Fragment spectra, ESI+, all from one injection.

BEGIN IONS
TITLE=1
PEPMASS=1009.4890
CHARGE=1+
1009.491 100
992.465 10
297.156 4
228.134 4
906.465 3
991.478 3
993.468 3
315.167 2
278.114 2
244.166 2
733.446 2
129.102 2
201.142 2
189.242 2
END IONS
Neutral losses: NH3 to 992.465, H2O to 991.478. No formula scored well. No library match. It comes off at 3.1 min.

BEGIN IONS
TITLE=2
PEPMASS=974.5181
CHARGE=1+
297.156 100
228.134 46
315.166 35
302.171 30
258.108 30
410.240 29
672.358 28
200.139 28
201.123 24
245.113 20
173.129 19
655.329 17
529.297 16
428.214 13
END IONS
Small ions: 173.129 C8H17N2O2+. No formula scored well. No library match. It comes off at 3.1 min.

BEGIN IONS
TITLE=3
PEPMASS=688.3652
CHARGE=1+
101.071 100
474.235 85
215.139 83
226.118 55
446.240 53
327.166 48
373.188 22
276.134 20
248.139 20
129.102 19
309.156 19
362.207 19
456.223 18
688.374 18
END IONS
Small ions: 101.071 C4H9N2O+. No formula scored well. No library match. It comes off at 3.1 min.

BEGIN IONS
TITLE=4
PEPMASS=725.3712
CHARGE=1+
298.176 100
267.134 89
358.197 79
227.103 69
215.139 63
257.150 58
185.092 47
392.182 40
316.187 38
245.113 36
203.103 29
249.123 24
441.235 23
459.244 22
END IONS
Best ion formula, uncertain: C33H53N6O12+. Estimated probability 0.57. It comes off at 3.1 min.
Chance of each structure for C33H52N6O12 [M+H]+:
CCC(C)C(NC(=O)C(N)C(C)O)C(=O)NC(C(=O)NC(Cc1ccc(O)cc1)C(=O)NC(CC(=O)O)C(=O)NC(CC(C)C)C(=O)O)C(C)O, p=0.20
other, p=0.80

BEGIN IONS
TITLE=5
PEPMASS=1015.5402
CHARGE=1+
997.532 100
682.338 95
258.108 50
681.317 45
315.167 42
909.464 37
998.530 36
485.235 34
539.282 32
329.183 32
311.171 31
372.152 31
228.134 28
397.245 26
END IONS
Neutral losses: H2O to 997.532. Best ion formula, uncertain: C48H75N10O14+. Another ion of the same compound would help confirm this. Estimated probability 0.53. It comes off at 3.1 min.

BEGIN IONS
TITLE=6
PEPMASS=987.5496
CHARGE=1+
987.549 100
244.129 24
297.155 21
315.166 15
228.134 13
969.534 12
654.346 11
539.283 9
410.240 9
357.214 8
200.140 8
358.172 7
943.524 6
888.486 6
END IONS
C45H76N10NaO13+; most likely C45H76N10O13 as [M+Na]+. No structure assigned. Likely class: Polypeptides. Another ion of the same compound would help confirm this. Estimated probability 0.80. It comes off at 3.3 min.

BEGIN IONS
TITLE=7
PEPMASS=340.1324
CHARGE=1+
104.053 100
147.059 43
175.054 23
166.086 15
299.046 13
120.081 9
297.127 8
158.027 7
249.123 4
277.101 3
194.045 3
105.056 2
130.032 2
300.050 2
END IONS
C15H22N3O4S+; most likely C15H21N3O4S as [M+H]+. No structure assigned. Estimated probability 0.76. It comes off at 3.3 min.
Chance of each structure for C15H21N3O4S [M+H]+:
CSCCC(NC(N)=O)C(=O)NC(Cc1ccccc1)C(=O)O (in silico), p=0.14
other, p=0.86

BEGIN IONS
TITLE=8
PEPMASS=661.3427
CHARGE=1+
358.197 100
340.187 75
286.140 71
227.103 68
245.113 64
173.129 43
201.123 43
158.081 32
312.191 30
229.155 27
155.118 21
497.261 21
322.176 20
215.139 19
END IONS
Small ions: 158.081 C7H12NO3+, 155.118 C8H15N2O+. No formula scored well. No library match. It comes off at 3.4 min.

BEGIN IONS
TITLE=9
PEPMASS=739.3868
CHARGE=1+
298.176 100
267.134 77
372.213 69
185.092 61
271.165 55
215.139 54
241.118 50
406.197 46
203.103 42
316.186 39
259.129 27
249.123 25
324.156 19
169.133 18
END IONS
Candidate ion formulas, none certain: C33H59N2O16+ (score 0.14, explains 100%). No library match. It comes off at 3.5 min.

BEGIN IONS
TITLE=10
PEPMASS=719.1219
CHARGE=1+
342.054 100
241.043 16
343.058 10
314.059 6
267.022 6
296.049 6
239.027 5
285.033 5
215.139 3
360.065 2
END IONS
Best ion formula, uncertain: C32H27N6O10S2+. Another ion of the same compound would help confirm this. Estimated probability 0.80. It comes off at 3.5 min.

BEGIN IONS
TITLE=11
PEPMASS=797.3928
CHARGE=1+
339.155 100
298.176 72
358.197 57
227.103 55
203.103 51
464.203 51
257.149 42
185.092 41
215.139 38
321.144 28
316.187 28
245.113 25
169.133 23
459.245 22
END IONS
No formula scored well. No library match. It comes off at 3.6 min.

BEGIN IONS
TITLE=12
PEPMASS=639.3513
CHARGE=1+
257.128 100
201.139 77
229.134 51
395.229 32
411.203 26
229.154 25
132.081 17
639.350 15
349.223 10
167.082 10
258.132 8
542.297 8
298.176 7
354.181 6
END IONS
C33H47N6O7+; most likely C33H46N6O7 as [M+H]+. No structure assigned. Estimated probability 0.78. It comes off at 3.6 min.

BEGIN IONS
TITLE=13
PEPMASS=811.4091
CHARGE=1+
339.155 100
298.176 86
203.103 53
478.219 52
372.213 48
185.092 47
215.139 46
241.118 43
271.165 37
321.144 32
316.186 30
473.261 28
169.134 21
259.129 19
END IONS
No formula scored well. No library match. It comes off at 3.9 min.

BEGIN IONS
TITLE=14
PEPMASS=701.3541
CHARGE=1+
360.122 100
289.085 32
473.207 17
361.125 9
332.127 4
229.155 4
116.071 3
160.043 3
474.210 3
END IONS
Candidate ion formulas, none certain: C42H48F3N2O4+ (score 0.83, explains 100%). If right, neutral C42H47F3N2O4, [M+H]+. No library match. It comes off at 4.3 min.

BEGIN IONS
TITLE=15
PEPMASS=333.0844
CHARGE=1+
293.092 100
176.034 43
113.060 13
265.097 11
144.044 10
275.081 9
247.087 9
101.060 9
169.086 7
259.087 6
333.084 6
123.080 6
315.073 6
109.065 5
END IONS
Best ion formula, uncertain: C17H14N2NaO4+. Estimated probability 0.62. It comes off at 4.5 min.

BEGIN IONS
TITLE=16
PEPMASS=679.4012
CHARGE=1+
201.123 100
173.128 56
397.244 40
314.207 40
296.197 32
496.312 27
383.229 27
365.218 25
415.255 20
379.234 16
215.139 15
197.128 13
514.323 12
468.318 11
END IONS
Peaks explained: 201.123 C9H17N2O3+, 173.128 C8H17N2O2+. Best ion formula, uncertain: C33H55N6O9+. Estimated probability 0.57. It comes off at 4.5 min.

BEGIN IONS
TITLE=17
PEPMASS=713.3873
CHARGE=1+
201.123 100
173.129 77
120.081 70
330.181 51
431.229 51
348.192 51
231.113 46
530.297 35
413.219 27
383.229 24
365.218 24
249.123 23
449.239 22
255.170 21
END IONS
Best ion formula, uncertain: C36H53N6O9+. Estimated probability 0.81. It comes off at 4.7 min.
Chance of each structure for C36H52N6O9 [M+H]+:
CCC(C)C(NC(=O)C(CO)NC(=O)C(N)Cc1ccccc1)C(=O)NC(Cc1ccccc1)C(=O)NC(C(=O)NC(C(=O)O)C(C)C)C(C)O (in silico), p=0.11
CC(C)CC(NC(=O)C(N)Cc1ccccc1)C(=O)NC(CC(C)C)C(=O)NC(Cc1ccc(O)cc1)C(=O)NC(CO)C(=O)NC(C)C(=O)O, p=0.04
other, p=0.85

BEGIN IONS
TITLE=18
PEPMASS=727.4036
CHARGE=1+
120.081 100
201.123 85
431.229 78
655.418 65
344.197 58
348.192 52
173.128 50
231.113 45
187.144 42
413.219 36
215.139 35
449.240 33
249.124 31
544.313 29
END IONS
Best ion formula, uncertain: C37H55N6O9+. Estimated probability 0.75. It comes off at 4.9 min.

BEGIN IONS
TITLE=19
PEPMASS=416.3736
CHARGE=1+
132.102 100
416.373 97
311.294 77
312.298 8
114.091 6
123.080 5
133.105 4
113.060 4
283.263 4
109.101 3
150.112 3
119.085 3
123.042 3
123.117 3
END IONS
Tentatively CCCCCCCCCCCCCCCCCC(=O)OCCN(CCO)CCO or a related isomer (C24H49NO4, [M+H]+). Likely class: Fatty Acyls. Estimated probability 0.61. It comes off at 7.6 min.
Chance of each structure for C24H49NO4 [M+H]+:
CCCCCCCCCCCCCCCCCC(=O)OCCN(CCO)CCO, p=0.61
other, p=0.39

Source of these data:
Species: Streptomyces sp.
Mass spectrometer: Q Exactive
Study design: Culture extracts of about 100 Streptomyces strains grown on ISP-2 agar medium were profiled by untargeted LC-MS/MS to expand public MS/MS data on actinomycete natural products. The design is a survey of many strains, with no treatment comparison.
Medium: ISP-2 agar
Extract: methanol
Time: 14 days
Method: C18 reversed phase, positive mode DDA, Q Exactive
Material: culture extract
Study: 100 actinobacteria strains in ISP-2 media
